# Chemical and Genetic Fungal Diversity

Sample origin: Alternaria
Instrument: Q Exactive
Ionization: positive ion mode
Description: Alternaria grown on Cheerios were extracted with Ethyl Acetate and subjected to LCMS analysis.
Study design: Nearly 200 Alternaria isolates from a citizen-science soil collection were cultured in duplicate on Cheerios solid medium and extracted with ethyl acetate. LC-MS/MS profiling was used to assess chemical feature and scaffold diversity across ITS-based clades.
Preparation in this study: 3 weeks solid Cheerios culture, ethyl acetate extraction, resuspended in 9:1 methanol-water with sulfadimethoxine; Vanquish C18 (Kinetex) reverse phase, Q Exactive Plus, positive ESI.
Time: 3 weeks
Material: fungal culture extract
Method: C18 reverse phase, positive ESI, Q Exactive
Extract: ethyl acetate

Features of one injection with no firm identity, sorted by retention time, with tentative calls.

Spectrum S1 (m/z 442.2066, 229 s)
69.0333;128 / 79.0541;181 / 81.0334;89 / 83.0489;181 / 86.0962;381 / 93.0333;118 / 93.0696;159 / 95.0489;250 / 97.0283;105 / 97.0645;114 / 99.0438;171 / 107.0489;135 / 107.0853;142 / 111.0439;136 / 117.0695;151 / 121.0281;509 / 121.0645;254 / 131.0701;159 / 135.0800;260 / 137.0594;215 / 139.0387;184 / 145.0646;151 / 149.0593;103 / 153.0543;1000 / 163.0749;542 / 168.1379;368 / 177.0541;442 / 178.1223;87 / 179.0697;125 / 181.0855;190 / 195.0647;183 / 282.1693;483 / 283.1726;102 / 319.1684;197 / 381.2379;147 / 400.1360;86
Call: Best ion formula, uncertain: C21H32NO9+. This ion alone may not settle the call. Confidence 0.78.
Assigned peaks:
- 69.0333 C4H5O+
- 79.0541 C6H7+
- 81.0334 C5H5O+
- 83.0489 C5H7O+
- 93.0333 C6H5O+
- 93.0696 C7H9+
- 95.0489 C6H7O+
- 97.0283 C5H5O2+
- 97.0645 C6H9O+
- 99.0438 C5H7O2+
- 107.0489 C7H7O+
- 107.0853 C8H11+
- 111.0439 C6H7O2+
- 117.0695 C9H9+
- 121.0281 C7H5O2+
- 121.0645 C8H9O+
- 131.0701 C6H11O3+
- 135.0800 C9H11O+
- 137.0594 C8H9O2+
- 139.0387 C7H7O3+
- 145.0646 C10H9O+
- 149.0593 C9H9O2+
- 153.0543 C8H9O3+
- 163.0749 C10H11O2+
- 168.1379 C10H18NO+
- 177.0541 C10H9O3+
- 178.1223 C11H16NO+
- 179.0697 C10H11O3+
- 181.0855 C10H13O3+
- 195.0647 C10H11O4+
- 282.1693 C15H24NO4+

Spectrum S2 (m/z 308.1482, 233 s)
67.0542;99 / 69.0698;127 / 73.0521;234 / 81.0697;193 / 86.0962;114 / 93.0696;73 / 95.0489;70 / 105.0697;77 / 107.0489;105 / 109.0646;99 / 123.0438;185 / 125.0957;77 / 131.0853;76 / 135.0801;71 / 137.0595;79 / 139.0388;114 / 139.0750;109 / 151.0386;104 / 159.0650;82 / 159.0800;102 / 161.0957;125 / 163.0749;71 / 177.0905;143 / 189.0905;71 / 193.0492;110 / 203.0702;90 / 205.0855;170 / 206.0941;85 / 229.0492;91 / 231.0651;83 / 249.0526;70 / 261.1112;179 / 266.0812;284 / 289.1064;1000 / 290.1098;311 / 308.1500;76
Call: Best ion formula, uncertain: C16H22NO5+. A better scan would help confirm this. Confidence 0.88.
Assigned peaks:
- 67.0542 C5H7+
- 69.0698 C5H9+
- 81.0697 C6H9+
- 86.0962 C5H12N+
- 93.0696 C7H9+
- 95.0489 C6H7O+
- 105.0697 C8H9+
- 107.0489 C7H7O+
- 109.0646 C7H9O+
- 123.0438 C7H7O2+
- 125.0957 C8H13O+
- 131.0853 C10H11+
- 135.0801 C9H11O+
- 137.0595 C8H9O2+
- 139.0388 C7H7O3+
- 139.0750 C8H11O2+
- 151.0386 C8H7O3+
- 159.0650 C7H11O4+
- 159.0800 C11H11O+
- 161.0957 C11H13O+
- 163.0749 C10H11O2+
- 177.0905 C11H13O2+
- 189.0905 C12H13O2+
- 193.0492 C10H9O4+
- 203.0702 C12H11O3+
- 205.0855 C12H13O3+
- 231.0651 C13H11O4+ (C3H11NO lost)
- 261.1112 C15H17O4+ (CH5NO lost)
- 308.1500 C16H22NO5+ precursor

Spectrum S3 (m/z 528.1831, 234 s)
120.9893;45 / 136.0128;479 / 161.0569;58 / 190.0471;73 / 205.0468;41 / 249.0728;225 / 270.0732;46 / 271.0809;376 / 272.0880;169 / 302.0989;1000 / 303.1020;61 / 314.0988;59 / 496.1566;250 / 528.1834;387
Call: Best ion formula, uncertain: C25H31NNaO10+. Confidence 0.79.
Assigned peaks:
- 120.9893 C4H2NaO3+
- 161.0569 C8H10NaO2+
- 190.0471 C8H9NNaO3+
- 205.0468 C9H10NaO4+
- 249.0728 C11H14NaO5+
- 270.0732 C13H13NNaO4+
- 271.0809 C12H15O7+
- 272.0880 C13H15NNaO4+
- 302.0989 C14H17NNaO5+
- 314.0988 C15H17NNaO5+
- 496.1566 C24H27NNaO9+ (CH4O lost)
- 528.1834 C25H31NNaO10+ precursor

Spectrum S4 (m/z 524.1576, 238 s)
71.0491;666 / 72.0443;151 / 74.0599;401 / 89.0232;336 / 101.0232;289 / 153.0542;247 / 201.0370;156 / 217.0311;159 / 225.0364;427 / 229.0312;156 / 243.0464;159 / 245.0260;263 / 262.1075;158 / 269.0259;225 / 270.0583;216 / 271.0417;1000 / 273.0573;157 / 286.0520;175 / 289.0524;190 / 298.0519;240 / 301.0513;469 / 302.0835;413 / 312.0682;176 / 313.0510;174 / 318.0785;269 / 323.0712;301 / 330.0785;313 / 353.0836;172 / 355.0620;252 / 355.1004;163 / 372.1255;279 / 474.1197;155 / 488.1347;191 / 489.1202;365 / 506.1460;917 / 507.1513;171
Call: Precursor loses H2O to 506.1460, H2O + NH3 to 489.1202. Formula candidates: C24H30NO10S+ 0.53. Under C24H30NO10S+: fragment formulas: 506.1460 C24H28NO9S+, 489.1202 C24H25O9S+, 488.1347 C24H26NO8S+, 474.1197 C23H24NO8S+, 372.1255 C20H22NO4S+, 355.1004 C16H19O9+, 330.0785 C17H16NO4S+, 318.0785 C16H16NO4S+, 312.0682 C17H14NO3S+, 302.0835 C16H16NO3S+, 301.0513 C16H13O4S+, 298.0519 C16H12NO3S+, 289.0524 C15H13O4S+, 286.0520 C15H12NO3S+, 273.0573 C15H13O3S+, 271.0417 C15H11O3S+, 270.0583 C15H12NO2S+, 269.0259 C15H9O3S+, 262.1075 C14H16NO4+, 245.0260 C13H9O3S+, 243.0464 C14H11O2S+, 229.0312 C13H9O2S+, 225.0364 C14H9OS+, 217.0311 C12H9O2S+, 201.0370 C12H9OS+, 153.0542 C8H9O3+, 101.0232 C4H5O3+, 89.0232 C3H5O3+, 74.0599 C3H8NO+, 72.0443 C3H6NO+, 71.0491 C4H7O+. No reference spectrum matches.

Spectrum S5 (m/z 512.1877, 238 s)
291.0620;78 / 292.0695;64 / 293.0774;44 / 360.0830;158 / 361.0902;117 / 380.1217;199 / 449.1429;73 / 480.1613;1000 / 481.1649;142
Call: Precursor loses CH4O to 480.1613. Formula: undetermined. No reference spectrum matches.

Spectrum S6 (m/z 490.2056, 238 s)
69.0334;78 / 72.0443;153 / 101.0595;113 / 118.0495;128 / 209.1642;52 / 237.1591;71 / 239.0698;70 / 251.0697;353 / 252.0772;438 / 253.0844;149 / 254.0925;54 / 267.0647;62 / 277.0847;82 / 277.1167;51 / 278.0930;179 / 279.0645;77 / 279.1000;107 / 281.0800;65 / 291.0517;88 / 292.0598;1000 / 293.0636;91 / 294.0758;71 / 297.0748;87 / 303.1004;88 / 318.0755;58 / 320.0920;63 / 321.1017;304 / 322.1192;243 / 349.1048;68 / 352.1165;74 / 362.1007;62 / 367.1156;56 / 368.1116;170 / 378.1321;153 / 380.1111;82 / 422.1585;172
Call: Best ion formula, uncertain: C23H33NNaO9+. This ion alone may not settle the call. Confidence 0.51.
Assigned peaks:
- 69.0334 C4H5O+
- 72.0443 C3H6NO+
- 101.0595 C5H9O2+
- 118.0495 C4H8NO3+
- 239.0698 C15H11O3+
- 251.0697 C16H11O3+
- 253.0844 C16H13O3+
- 267.0647 C16H11O4+
- 303.1004 C20H15O3+
- 322.1192 C20H18O4+•
- 352.1165 C20H18NO5+
- 367.1156 C21H19O6+

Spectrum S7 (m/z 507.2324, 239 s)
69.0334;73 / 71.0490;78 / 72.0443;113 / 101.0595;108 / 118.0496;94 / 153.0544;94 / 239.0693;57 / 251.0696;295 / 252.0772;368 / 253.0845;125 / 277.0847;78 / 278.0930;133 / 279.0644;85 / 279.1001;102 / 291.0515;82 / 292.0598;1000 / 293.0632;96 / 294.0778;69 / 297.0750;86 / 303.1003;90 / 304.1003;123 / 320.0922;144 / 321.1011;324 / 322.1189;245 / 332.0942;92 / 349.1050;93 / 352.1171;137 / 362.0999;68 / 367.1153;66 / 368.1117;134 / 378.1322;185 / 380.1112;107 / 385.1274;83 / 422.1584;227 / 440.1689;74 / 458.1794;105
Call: Small ions: 153.0544 C8H9O3+, 118.0496 C4H8NO3+, 101.0595 C5H9O2+, 72.0443 C3H6NO+, 71.0490 C4H7O+, 69.0334 C4H5O+. Formula: undetermined. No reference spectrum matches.

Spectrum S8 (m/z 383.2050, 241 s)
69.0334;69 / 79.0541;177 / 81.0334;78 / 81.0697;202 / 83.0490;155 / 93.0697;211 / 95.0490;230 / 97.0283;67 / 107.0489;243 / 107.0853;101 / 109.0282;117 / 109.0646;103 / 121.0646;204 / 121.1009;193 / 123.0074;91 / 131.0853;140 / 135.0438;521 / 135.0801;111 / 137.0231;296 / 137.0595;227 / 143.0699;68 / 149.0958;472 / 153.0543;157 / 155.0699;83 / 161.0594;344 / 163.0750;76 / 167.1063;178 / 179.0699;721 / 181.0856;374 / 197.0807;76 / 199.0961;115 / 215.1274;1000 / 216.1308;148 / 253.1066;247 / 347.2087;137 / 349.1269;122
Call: Best ion formula, uncertain: C20H31O7+. Confidence 0.56.
Assigned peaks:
- 69.0334 C4H5O+
- 79.0541 C6H7+
- 81.0334 C5H5O+
- 81.0697 C6H9+
- 83.0490 C5H7O+
- 93.0697 C7H9+
- 95.0490 C6H7O+
- 97.0283 C5H5O2+
- 107.0489 C7H7O+
- 107.0853 C8H11+
- 109.0282 C6H5O2+
- 109.0646 C7H9O+
- 121.0646 C8H9O+
- 131.0853 C10H11+
- 135.0438 C8H7O2+
- 135.0801 C9H11O+
- 137.0231 C7H5O3+
- 137.0595 C8H9O2+
- 143.0699 C7H11O3+
- 149.0958 C10H13O+
- 153.0543 C8H9O3+
- 155.0699 C8H11O3+
- 161.0594 C10H9O2+
- 163.0750 C10H11O2+
- 167.1063 C10H15O2+
- 179.0699 C10H11O3+
- 181.0856 C10H13O3+
- 197.0807 C10H13O4+
- 199.0961 C10H15O4+
- 215.1274 C11H19O4+
- 253.1066 C13H17O5+

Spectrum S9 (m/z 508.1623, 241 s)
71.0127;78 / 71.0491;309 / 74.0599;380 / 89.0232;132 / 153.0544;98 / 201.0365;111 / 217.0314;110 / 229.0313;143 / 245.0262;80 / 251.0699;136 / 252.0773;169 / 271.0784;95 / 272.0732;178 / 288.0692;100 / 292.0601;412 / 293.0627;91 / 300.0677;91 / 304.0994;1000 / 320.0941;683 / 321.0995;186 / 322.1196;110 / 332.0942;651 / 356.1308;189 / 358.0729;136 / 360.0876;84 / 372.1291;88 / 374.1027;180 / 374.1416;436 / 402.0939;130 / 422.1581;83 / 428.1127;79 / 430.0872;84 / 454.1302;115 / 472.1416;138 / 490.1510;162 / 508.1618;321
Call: Precursor loses H2O to 490.1510, 2 H2O to 472.1416, 3 H2O to 454.1302. Formula candidates: C24H30NO9S+ 0.88. Under C24H30NO9S+: fragments: 490.1510 C24H28NO8S+, 472.1416 C24H26NO7S+, 454.1302 C24H24NO6S+, 422.1581 C24H24NO6+, 374.1416 C20H24NO4S+, 372.1291 C16H22NO9+, 358.0729 C18H16NO5S+, 356.1308 C20H22NO3S+, 332.0942 C17H18NO4S+, 320.0941 C16H18NO4S+, 304.0994 C16H18NO3S+, 300.0677 C16H14NO3S+, 288.0692 C15H14NO3S+, 272.0732 C15H14NO2S+, 271.0784 C16H15O2S+, 251.0699 C16H11O3+, 245.0262 C13H9O3S+, 229.0313 C13H9O2S+, 217.0314 C12H9O2S+, 201.0365 C12H9OS+, 153.0544 C8H9O3+, 89.0232 C3H5O3+, 74.0599 C3H8NO+, 71.0491 C4H7O+, 71.0127 C3H3O2+. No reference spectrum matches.

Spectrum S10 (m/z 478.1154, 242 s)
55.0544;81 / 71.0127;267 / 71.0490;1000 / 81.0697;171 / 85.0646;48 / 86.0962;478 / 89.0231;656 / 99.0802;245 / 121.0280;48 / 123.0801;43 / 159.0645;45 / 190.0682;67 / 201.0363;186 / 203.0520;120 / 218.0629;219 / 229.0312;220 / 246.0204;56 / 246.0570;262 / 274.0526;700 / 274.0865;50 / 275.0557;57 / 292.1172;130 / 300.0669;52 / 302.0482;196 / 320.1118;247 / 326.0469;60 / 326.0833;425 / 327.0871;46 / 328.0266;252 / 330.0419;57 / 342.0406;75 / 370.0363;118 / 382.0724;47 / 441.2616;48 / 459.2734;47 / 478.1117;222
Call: Formula candidates: C22H24NO9S+ 0.85. Under C22H24NO9S+: fragment formulas: 382.0724 C20H16NO5S+, 330.0419 C16H12NO5S+, 328.0266 C16H10NO5S+, 326.0833 C18H16NO3S+, 326.0469 C17H12NO4S+, 320.1118 C16H18NO6+, 302.0482 C15H12NO4S+, 292.1172 C15H18NO5+, 274.0526 C14H12NO3S+, 246.0570 C13H12NO2S+, 229.0312 C13H9O2S+, 218.0629 C12H12NOS+, 203.0520 C12H11OS+, 201.0363 C12H9OS+, 190.0682 C11H12NS+, 159.0645 C7H11O4+, 123.0801 C8H11O+, 121.0280 C7H5O2+, 99.0802 C6H11O+, 89.0231 C3H5O3+, 86.0962 C5H12N+, 85.0646 C5H9O+, 81.0697 C6H9+, 71.0490 C4H7O+, 71.0127 C3H3O2+, 55.0544 C4H7+. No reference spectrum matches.

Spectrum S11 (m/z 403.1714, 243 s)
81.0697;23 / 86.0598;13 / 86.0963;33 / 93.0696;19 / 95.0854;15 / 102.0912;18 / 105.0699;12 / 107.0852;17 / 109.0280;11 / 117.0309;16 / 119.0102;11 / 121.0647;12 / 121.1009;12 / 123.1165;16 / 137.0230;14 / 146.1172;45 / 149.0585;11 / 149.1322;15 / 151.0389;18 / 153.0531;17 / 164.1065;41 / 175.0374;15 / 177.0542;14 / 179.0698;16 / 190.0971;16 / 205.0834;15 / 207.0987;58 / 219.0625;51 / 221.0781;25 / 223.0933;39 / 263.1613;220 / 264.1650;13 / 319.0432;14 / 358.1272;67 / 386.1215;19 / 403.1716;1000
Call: Small ions: 164.1065 C10H14NO+, 149.1322 C11H17+, 146.1172 C7H16NO2+, 123.1165 C9H15+, 121.0647 C8H9O+, 107.0852 C8H11+, 105.0699 C8H9+, 102.0912 C5H12NO+, 95.0854 C7H11+, 93.0696 C7H9+, 86.0963 C5H12N+, 86.0598 C4H8NO+, 81.0697 C6H9+. Often a marker: 86.0963 (leucine or isoleucine immonium); isomers are possible. Formula: undetermined. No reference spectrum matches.

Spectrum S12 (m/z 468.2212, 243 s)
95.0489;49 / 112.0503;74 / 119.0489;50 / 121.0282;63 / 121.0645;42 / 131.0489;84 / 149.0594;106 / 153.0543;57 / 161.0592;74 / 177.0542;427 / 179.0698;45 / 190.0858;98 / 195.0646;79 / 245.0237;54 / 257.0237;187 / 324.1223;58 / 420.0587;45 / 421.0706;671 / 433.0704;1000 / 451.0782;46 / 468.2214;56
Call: Best ion formula, uncertain: C23H34NO9+. A better scan would help confirm this. Some main peaks are unassigned, so the spectrum may be mixed.

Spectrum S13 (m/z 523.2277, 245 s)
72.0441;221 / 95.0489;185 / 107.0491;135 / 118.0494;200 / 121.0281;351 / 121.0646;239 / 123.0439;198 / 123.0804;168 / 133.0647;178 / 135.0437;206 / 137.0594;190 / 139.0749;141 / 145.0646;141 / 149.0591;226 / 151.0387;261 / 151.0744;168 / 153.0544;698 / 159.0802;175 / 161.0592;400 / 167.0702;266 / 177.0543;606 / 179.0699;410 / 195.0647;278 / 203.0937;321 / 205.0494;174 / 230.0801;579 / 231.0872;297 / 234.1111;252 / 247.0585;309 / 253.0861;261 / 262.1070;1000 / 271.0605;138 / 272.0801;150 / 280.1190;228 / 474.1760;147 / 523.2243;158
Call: Small ions: 167.0702 C9H11O3+, 153.0544 C8H9O3+, 137.0594 C8H9O2+, 123.0804 C8H11O+, 123.0439 C7H7O2+, 121.0646 C8H9O+, 118.0494 C4H8NO3+, 107.0491 C7H7O+, 95.0489 C6H7O+, 72.0441 C3H6NO+. Formula: undetermined. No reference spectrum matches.

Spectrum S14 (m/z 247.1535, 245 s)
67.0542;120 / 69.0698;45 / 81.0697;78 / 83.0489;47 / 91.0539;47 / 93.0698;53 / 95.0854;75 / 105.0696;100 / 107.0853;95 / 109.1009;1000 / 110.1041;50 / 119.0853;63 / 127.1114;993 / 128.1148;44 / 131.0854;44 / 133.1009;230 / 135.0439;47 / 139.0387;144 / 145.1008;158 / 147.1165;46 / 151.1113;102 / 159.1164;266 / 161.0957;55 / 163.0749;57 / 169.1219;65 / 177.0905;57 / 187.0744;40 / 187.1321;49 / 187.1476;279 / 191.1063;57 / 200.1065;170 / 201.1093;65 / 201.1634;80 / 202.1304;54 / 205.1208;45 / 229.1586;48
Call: Best ion formula, uncertain: C12H23O5+. Confidence 0.83.
Assigned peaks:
- 67.0542 C5H7+
- 69.0698 C5H9+
- 81.0697 C6H9+
- 83.0489 C5H7O+
- 91.0539 C7H7+
- 93.0698 C7H9+
- 95.0854 C7H11+
- 105.0696 C8H9+
- 107.0853 C8H11+
- 109.1009 C8H13+
- 119.0853 C9H11+
- 127.1114 C8H15O+
- 131.0854 C10H11+
- 133.1009 C10H13+
- 135.0439 C8H7O2+
- 145.1008 C11H13+
- 147.1165 C11H15+
- 151.1113 C10H15O+ (C2H8O4 lost)
- 161.0957 C11H13O+ (CH10O4 lost)
- 163.0749 C10H11O2+ (C2H12O3 lost)
- 169.1219 C10H17O2+ (C2H6O3 lost)
- 177.0905 C11H13O2+ (CH10O3 lost)
- 187.1321 C10H19O3+ (C2H4O2 lost)

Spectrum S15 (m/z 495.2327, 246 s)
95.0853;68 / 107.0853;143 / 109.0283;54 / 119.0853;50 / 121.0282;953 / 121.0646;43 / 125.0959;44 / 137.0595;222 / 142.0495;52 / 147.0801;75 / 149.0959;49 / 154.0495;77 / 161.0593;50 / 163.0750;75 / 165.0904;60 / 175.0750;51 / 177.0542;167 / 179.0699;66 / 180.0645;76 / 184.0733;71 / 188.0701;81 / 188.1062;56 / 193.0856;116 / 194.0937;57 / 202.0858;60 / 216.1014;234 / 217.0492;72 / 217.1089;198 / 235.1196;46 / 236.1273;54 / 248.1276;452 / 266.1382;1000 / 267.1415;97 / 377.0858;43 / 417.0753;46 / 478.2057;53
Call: Formula candidates: C24H35N2O9+ 0.79; C25H39N2O4S2+ 0.19. Under C24H35N2O9+: fragment formulas: 478.2057 C24H32NO9+, 266.1382 C14H20NO4+, 248.1276 C14H18NO3+, 236.1273 C13H18NO3+, 217.0492 C12H9O4+, 216.1014 C13H14NO2+, 202.0858 C12H12NO2+, 193.0856 C11H13O3+, 188.1062 C12H14NO+, 188.0701 C11H10NO2+, 180.0645 C9H10NO3+, 179.0699 C10H11O3+, 177.0542 C10H9O3+, 175.0750 C11H11O2+, 165.0904 C10H13O2+, 163.0750 C10H11O2+, 161.0593 C10H9O2+, 154.0495 C7H8NO3+, 149.0959 C10H13O+, 147.0801 C10H11O+, 142.0495 C6H8NO3+, 137.0595 C8H9O2+, 125.0959 C8H13O+, 121.0646 C8H9O+, 121.0282 C7H5O2+, 119.0853 C9H11+, 109.0283 C6H5O2+, 107.0853 C8H11+, 95.0853 C7H11+. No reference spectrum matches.

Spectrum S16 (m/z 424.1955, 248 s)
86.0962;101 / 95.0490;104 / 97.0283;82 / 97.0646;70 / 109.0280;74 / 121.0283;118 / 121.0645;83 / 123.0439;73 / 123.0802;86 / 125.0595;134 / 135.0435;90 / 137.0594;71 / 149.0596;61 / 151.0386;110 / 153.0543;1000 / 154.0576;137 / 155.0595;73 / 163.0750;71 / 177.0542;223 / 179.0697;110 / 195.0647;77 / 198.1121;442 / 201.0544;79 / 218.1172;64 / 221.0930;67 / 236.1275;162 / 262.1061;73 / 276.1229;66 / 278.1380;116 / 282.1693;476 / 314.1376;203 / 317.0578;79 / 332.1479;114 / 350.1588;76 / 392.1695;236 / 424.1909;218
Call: C21H30NO8+; most likely C21H29NO8 as [M+H]+. No structure assigned. Confidence 0.90.
Assigned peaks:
- 86.0962 C5H12N+
- 95.0490 C6H7O+
- 97.0283 C5H5O2+
- 97.0646 C6H9O+
- 109.0280 C6H5O2+
- 121.0283 C7H5O2+
- 121.0645 C8H9O+
- 123.0439 C7H7O2+
- 123.0802 C8H11O+
- 125.0595 C7H9O2+
- 135.0435 C8H7O2+
- 137.0594 C8H9O2+
- 149.0596 C9H9O2+
- 151.0386 C8H7O3+
- 153.0543 C8H9O3+
- 163.0750 C10H11O2+
- 177.0542 C10H9O3+
- 179.0697 C10H11O3+
- 195.0647 C10H11O4+
- 198.1121 C10H16NO3+
- 201.0544 C12H9O3+
- 218.1172 C13H16NO2+
- 236.1275 C13H18NO3+
- 262.1061 C14H16NO4+
- 276.1229 C15H18NO4+
- 278.1380 C15H20NO4+
- 282.1693 C15H24NO4+
- 314.1376 C18H20NO4+
- 332.1479 C18H22NO5+ (C3H8O3 lost)
- 350.1588 C18H24NO6+ (C3H6O2 lost)
- 392.1695 C20H26NO7+ (CH4O lost)
- 424.1909 C21H30NO8+ precursor
